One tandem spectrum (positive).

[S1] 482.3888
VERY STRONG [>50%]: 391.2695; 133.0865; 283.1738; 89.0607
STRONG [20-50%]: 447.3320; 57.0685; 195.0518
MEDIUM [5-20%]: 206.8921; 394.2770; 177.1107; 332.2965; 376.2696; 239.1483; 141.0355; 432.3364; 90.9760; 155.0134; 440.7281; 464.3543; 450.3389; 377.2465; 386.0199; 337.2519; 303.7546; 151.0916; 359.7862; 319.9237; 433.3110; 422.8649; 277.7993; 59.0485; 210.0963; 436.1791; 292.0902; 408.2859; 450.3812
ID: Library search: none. No confident formula. Elutes at 1073 s.

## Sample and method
Acquired on: 6545 Q-TOF LC/MS
Run type: blank
Title: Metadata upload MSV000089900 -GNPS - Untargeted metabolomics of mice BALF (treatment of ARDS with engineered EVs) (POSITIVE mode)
